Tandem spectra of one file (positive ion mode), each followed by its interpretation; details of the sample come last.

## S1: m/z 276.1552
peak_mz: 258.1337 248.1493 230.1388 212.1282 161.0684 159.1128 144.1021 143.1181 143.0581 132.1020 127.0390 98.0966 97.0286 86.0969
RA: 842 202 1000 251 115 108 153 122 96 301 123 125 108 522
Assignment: Composition C11H22N3O5+; not identified further. A better scan would help confirm this. The spectrum may be mixed. Observed at 6.9 min. CE 30.

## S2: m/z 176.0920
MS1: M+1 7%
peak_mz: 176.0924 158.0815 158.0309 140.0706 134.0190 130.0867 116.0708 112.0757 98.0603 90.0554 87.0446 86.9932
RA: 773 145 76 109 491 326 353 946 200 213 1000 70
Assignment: Mass differences fit H2O to 158.0815, CH2O2 to 130.0867, C2H4O2 to 116.0708, CH2O2 + H2O to 112.0757. Tentatively 4-(1-carboxyethylamino)butanoic acid, CC(NCCCC(=O)O)C(=O)O or a related isomer (C7H13NO4, [M+H]+). Observed at 7.0 min. CE 30.
Candidates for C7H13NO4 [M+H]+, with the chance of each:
  4-(1-carboxyethylamino)butanoic acid, CC(NCCCC(=O)O)C(=O)O, p=0.48
  Spermidic acid, O=C(O)CCCNCCC(=O)O, p=0.07
  CC(CC(=O)O)NC(C)C(=O)O, p=0.03
  none of these, p=0.42

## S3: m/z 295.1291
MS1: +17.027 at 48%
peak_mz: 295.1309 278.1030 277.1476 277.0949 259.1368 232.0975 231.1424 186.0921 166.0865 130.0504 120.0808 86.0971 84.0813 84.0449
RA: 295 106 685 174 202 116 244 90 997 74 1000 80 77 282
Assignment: Mass differences fit NH3 to 278.1030, C5H7NO3 to 166.0865. [M+H]+ of C14H18N2O5; best candidate, uncertain: Glutamylphenylalanine, NC(CCC(=O)NC(Cc1ccccc1)C(=O)O)C(=O)O. Observed at 7.0 min. CE 30.
Candidates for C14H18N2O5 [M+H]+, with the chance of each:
  Glutamylphenylalanine, NC(CCC(=O)NC(Cc1ccccc1)C(=O)O)C(=O)O, p=0.56
  none of these, p=0.44

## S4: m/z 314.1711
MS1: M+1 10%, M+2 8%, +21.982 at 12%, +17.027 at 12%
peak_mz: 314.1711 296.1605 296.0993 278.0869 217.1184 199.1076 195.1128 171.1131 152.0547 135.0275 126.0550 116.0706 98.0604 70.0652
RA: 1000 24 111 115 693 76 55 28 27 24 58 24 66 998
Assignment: Tentatively Pro-Pro-Thr, CC(O)C(NC(=O)C1CCCN1C(=O)C1CCCN1)C(=O)O or a related isomer (C14H23N3O5, [M+H]+). Class: Polypeptides. Observed at 7.3 min. CE 30.
Candidates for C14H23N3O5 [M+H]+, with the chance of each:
  Pro-Pro-Thr, CC(O)C(NC(=O)C1CCCN1C(=O)C1CCCN1)C(=O)O, p=0.67
  none of these, p=0.33

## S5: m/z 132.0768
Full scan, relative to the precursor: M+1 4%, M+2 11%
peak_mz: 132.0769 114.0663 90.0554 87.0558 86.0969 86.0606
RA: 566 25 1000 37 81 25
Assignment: [M+H]+ of C4H9N3O2, probably Creatine, CN(CC(=O)O)C(=N)N. Observed at 7.3 min. CE 30.
Candidates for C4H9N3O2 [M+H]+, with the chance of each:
  Creatine, CN(CC(=O)O)C(=N)N, p=0.89
  none of these, p=0.11

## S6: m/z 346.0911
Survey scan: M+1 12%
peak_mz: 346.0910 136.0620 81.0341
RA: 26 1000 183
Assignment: Tentatively COP(=O)(O)OC1CC(n2cnc3c(N)ncnc32)OC1CO or a related isomer (C11H16N5O6P, [M+H]+). Observed at 6.8 min. CE 30.
Candidates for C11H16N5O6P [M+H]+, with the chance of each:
  COP(=O)(O)OC1CC(n2cnc3c(N)ncnc32)OC1CO, p=0.41
  COP(=O)(O)OCC1OC(n2cnc3c(N)ncnc32)CC1O, p=0.06
  none of these, p=0.53

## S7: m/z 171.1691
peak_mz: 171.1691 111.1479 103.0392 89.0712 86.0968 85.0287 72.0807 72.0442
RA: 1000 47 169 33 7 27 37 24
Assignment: Mass differences fit C2H4O2 to 111.1479. Observed at 6.8 min. CE 30.

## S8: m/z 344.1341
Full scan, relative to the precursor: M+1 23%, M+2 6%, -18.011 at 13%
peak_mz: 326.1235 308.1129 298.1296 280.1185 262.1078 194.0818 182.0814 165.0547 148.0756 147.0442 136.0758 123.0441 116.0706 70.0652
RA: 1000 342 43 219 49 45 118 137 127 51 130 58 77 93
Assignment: Mass differences fit H2O to 326.1235, 2 H2O to 308.1129, CH2O2 + H2O to 280.1185, C6H10O5 to 182.0814. Likely N-Fructosyl tyrosine, O=C(O)C(Cc1ccc(O)cc1)NCC1(O)OC(CO)C(O)C1O or a close isomer (C15H21NO8, [M+H]+). Observed at 7.2 min. CE 30.
Candidates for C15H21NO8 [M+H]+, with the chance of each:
  N-(1-deoxy-fructopyranos-1-yl)-tyrosine betaine, O=C(O)C(Cc1ccc(O)cc1)NCC1(O)OCC(O)C(O)C1O, p=0.18
  N-Fructosyl tyrosine, O=C(O)C(Cc1ccc(O)cc1)NCC1(O)OC(CO)C(O)C1O, p=0.17
  O=C(O)C(Cc1ccc(O)cc1)NCC(=O)C(O)C(O)C(O)CO, p=0.03
  none of these, p=0.62

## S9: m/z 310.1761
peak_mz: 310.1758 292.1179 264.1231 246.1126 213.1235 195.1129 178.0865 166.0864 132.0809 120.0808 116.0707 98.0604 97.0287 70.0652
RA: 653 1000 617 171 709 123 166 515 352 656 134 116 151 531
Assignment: Composition C15H24N3O4+; not identified further. The spectrum may be mixed. Observed at 6.8 min. CE 30.

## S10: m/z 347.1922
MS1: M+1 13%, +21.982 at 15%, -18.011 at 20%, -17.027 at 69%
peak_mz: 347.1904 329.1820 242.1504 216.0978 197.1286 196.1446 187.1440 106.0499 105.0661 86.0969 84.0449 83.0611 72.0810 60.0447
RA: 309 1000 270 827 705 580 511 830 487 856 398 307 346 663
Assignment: Mass differences fit H2O to 329.1820. Tentatively Gln-Leu-Ser, CC(C)CC(NC(=O)C(N)CCC(N)=O)C(=O)NC(CO)C(=O)O or a related isomer (C14H26N4O6, [M+H]+). Observed at 7.3 min. CE 30.
Candidates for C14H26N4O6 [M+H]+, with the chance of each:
  Gln-Leu-Ser, CC(C)CC(NC(=O)C(N)CCC(N)=O)C(=O)NC(CO)C(=O)O, p=0.40
  Gln-Ile-Ser, CCC(C)C(NC(=O)C(N)CCC(N)=O)C(=O)NC(CO)C(=O)O, p=0.05
  none of these, p=0.55

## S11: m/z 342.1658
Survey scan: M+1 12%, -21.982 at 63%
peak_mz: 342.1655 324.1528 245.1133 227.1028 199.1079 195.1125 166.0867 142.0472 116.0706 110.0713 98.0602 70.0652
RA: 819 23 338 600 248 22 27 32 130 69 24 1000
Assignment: Likely Pro-Glu-Pro, O=C(O)CCC(NC(=O)C1CCCN1)C(=O)N1CCCC1C(=O)O or a close isomer (C15H23N3O6, [M+H]+). Observed at 7.3 min. CE 30.
Candidates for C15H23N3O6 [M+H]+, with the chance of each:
  Pro-Glu-Pro, O=C(O)CCC(NC(=O)C1CCCN1)C(=O)N1CCCC1C(=O)O, p=0.71
  none of these, p=0.29

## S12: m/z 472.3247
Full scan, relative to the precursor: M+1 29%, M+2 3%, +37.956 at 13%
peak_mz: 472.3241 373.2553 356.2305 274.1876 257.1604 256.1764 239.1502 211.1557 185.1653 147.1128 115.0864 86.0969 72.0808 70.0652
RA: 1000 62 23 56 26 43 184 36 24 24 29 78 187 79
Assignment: C21H42N7O5+; most likely C21H41N7O5 as [M+H]+. No structure assigned. A better scan would help confirm this. Observed at 7.1 min. CE 30.

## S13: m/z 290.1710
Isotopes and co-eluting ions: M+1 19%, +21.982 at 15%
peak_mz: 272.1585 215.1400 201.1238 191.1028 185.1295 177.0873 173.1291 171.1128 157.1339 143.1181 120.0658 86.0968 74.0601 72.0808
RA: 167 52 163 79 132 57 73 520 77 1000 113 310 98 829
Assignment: Tentatively Val-Ala-Thr, CC(NC(=O)C(N)C(C)C)C(=O)NC(C(=O)O)C(C)O or a related isomer (C12H23N3O5, [M+H]+). Observed at 7.0 min. CE 30.
Candidates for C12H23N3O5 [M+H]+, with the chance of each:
  Val-Ala-Thr, CC(NC(=O)C(N)C(C)C)C(=O)NC(C(=O)O)C(C)O, p=0.57
  Ala-Val-Thr, CC(N)C(=O)NC(C(=O)NC(C(=O)O)C(C)O)C(C)C, p=0.03
  none of these, p=0.40

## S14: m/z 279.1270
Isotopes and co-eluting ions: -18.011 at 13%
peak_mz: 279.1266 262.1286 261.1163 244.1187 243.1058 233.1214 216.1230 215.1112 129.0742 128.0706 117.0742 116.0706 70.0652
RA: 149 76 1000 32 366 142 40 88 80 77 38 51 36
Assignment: Mass differences fit H2O to 261.1163, 2 H2O to 243.1058, CH2O2 to 233.1214. Composition C11H20NO7+; not identified further. What was isolated is the M+1 isotope of that ion. Observed at 7.3 min. CE 30.

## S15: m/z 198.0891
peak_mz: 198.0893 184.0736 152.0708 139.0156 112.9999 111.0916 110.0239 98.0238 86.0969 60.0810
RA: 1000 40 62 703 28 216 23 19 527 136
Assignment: Mass differences fit C3H9N to 139.0156. Composition C6H17NO4P+; not identified further. Observed at 7.0 min. CE 30.
Candidates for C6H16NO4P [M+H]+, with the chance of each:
  2-[hydroxy(methoxy)phosphoryl]oxyethyl-trimethylazanium, COP(=O)([O-])OCC[N+](C)(C)C, p=0.30
  none of these, p=0.70

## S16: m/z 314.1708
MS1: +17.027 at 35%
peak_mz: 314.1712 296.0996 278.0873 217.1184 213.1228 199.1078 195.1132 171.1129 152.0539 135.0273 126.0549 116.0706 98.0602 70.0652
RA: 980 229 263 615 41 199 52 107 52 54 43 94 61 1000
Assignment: Tentatively Pro-Pro-Thr, CC(O)C(NC(=O)C1CCCN1C(=O)C1CCCN1)C(=O)O or a related isomer (C14H23N3O5, [M+H]+). Observed at 7.1 min. CE 30.
Candidates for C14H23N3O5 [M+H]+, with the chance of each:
  Pro-Pro-Thr, CC(O)C(NC(=O)C1CCCN1C(=O)C1CCCN1)C(=O)O, p=0.64
  none of these, p=0.36

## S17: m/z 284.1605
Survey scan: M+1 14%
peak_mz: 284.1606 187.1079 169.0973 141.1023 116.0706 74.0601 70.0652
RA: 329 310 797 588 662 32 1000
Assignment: Likely Pro-Ala-Pro, CC(NC(=O)C1CCCN1)C(=O)N1CCCC1C(=O)O or a close isomer (C13H21N3O4, [M+H]+). Observed at 6.8 min. CE 30.
Candidates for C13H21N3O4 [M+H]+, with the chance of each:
  Pro-Ala-Pro, CC(NC(=O)C1CCCN1)C(=O)N1CCCC1C(=O)O, p=0.73
  Ala-Pro-Pro, CC(N)C(=O)N1CCCC1C(=O)N1CCCC1C(=O)O, p=0.04
  none of these, p=0.23

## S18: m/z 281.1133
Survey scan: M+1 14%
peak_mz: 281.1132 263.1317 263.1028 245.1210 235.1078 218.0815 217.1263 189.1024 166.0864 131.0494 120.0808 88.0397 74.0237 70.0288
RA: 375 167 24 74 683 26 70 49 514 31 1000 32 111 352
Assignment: Mass differences fit CH2O2 to 235.1078. [M+H]+ of C13H16N2O5; best candidate, uncertain: beta-aspartyl-phenylalanine, NC(CC(=O)NC(Cc1ccccc1)C(=O)O)C(=O)O. Observed at 7.0 min. CE 30.
Candidates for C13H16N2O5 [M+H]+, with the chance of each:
  beta-aspartyl-phenylalanine, NC(CC(=O)NC(Cc1ccccc1)C(=O)O)C(=O)O, p=0.61
  Asp-Phe, NC(CC(=O)O)C(=O)NC(Cc1ccccc1)C(=O)O, p=0.05
  none of these, p=0.34

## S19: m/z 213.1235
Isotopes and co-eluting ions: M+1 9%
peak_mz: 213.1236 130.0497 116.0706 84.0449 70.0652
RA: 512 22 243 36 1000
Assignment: Tentatively Pro-Pro, O=C(O)C1CCCN1C(=O)C1CCCN1 or a related isomer (C10H16N2O3, [M+H]+). Class: Carboxylic acids and derivatives. Observed at 6.9 min. CE 30.
Candidates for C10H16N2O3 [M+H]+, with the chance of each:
  Pro-Pro, O=C(O)C1CCCN1C(=O)C1CCCN1, p=0.68
  none of these, p=0.32

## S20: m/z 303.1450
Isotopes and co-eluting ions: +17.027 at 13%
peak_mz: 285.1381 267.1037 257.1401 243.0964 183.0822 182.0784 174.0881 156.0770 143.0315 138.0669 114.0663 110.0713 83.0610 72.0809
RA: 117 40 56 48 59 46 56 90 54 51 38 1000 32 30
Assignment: Low-mass fragments fit 156.0770 C6H10N3O2+, 110.0713 C5H8N3+. Often a marker: 110.0713 (histidine immonium); isomers are possible. Observed at 7.3 min. CE 30.

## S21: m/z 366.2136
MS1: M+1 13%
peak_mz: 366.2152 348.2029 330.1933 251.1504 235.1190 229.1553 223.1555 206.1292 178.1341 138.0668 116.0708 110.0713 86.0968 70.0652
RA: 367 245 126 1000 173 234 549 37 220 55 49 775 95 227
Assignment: Mass differences fit H2O to 348.2029, 2 H2O to 330.1933. C17H28N5O4+; most likely C17H27N5O4 as [M+H]+. No structure assigned. Observed at 7.3 min. CE 30.
Candidates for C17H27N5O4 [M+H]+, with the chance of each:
  CCC(C)C(NC(=O)C(N)Cc1cnc[nH]1)C(=O)N1CCCC1C(=O)O, p=0.17
  CC(C)CC(NC(=O)C(N)Cc1cnc[nH]1)C(=O)N1CCCC1C(=O)O, p=0.16
  none of these, p=0.67

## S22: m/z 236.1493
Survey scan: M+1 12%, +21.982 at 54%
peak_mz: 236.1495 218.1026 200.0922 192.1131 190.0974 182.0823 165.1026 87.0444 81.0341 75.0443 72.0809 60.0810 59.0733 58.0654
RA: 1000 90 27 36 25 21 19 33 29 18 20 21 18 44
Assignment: C10H22NO5+; most likely C10H22NO5 as [M]+. No structure assigned. A better scan would help confirm this. Observed at 6.9 min. CE 30.

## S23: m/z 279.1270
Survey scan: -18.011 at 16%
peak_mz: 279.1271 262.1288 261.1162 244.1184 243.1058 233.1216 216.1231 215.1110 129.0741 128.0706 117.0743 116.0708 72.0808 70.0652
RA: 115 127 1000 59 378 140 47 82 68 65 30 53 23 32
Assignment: Mass differences fit H2O to 261.1162, 2 H2O to 243.1058, CH2O2 to 233.1216. Composition C11H20NO7+; not identified further. What was isolated is the M+1 isotope of that ion. Observed at 7.2 min. CE 30.

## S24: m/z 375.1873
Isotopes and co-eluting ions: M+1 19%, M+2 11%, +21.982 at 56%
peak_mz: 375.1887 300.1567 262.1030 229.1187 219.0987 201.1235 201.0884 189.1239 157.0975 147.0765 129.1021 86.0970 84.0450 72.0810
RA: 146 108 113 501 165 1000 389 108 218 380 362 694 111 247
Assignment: C15H27N4O7+; most likely C15H26N4O7 as [M+H]+. No structure assigned. Observed at 7.2 min. CE 30.

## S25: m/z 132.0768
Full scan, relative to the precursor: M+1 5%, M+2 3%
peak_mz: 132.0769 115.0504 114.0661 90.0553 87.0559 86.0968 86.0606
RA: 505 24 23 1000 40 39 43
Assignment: [M+H]+ of C4H9N3O2, probably Creatine, CN(CC(=O)O)C(=N)N. Class: Carboxylic acids and derivatives. Observed at 7.2 min. CE 30.
Candidates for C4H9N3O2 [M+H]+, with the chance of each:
  Creatine, CN(CC(=O)O)C(=N)N, p=0.88
  none of these, p=0.12

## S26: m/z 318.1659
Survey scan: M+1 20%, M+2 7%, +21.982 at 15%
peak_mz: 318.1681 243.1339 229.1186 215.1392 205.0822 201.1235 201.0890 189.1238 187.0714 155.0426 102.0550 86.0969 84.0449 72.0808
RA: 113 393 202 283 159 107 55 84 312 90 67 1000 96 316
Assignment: Mass differences fit C2H5NO2 to 243.1339. Tentatively Ile-Glu-Gly, CCC(C)C(N)C(=O)NC(CCC(=O)O)C(=O)NCC(=O)O or a related isomer (C13H23N3O6, [M+H]+). Observed at 7.3 min. CE 30.
Candidates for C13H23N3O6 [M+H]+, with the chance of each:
  Ile-Glu-Gly, CCC(C)C(N)C(=O)NC(CCC(=O)O)C(=O)NCC(=O)O, p=0.52
  Leu-Glu-Gly, CC(C)CC(N)C(=O)NC(CCC(=O)O)C(=O)NCC(=O)O, p=0.03
  none of these, p=0.45

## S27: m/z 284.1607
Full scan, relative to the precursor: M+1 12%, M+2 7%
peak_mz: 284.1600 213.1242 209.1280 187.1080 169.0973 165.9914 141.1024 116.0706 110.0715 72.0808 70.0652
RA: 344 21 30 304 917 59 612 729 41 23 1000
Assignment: Likely Pro-Ala-Pro, CC(NC(=O)C1CCCN1)C(=O)N1CCCC1C(=O)O or a close isomer (C13H21N3O4, [M+H]+). Observed at 6.9 min. CE 30.
Candidates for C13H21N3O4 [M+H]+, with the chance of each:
  Pro-Ala-Pro, CC(NC(=O)C1CCCN1)C(=O)N1CCCC1C(=O)O, p=0.73
  Ala-Pro-Pro, CC(N)C(=O)N1CCCC1C(=O)N1CCCC1C(=O)O, p=0.04
  none of these, p=0.23

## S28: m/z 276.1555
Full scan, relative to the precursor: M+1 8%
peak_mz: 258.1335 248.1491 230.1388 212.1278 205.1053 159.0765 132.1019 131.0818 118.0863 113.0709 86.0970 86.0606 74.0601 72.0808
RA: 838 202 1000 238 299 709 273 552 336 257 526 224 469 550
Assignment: C11H22N3O5+; most likely C11H21N3O5 as [M+H]+. No structure assigned. A better scan would help confirm this. Observed at 7.0 min. CE 30.

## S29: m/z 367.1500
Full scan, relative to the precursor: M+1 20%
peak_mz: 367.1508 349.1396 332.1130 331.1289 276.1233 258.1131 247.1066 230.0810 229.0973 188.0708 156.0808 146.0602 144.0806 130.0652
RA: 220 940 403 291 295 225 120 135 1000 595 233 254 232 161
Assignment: Mass differences fit H2O to 349.1396, H2O + NH3 to 332.1130, 2 H2O to 331.1289. Likely 1-beta-D-Glucopyranosyl-L-tryptophan, NC(Cc1cn(C2OC(CO)C(O)C(O)C2O)c2ccccc12)C(=O)O or a close isomer (C17H22N2O7, [M+H]+). Observed at 6.8 min. CE 30.
Candidates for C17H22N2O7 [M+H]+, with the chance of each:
  Tryptophan 2-C-mannoside, NC(Cc1c(C2OC(CO)C(O)C(O)C2O)[nH]c2ccccc12)C(=O)O, p=0.30
  1-beta-D-Glucopyranosyl-L-tryptophan, NC(Cc1cn(C2OC(CO)C(O)C(O)C2O)c2ccccc12)C(=O)O, p=0.22
  O=C(O)C1Cc2c([nH]c3ccccc23)C(C(O)C(O)C(O)C(O)CO)N1, p=0.03
  none of these, p=0.45

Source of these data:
MS platform: Thermo Q Exactive HF hybrid Orbitrap
Study design: Mice of the genetically resistant CBA/J strain were switched for two days to a free L-amino acid diet, a casein diet or vivarium chow, without infection. Small intestinal content metabolomics asks how dietary amino acids change the gut metabolome that supports Salmonella Typhimurium colonization.
Sample: run type: pooled QC; material: Feces; chromatography: HILIC; XBridge BEH Amide (100 x 2.1mm,2.5um)
Dataset: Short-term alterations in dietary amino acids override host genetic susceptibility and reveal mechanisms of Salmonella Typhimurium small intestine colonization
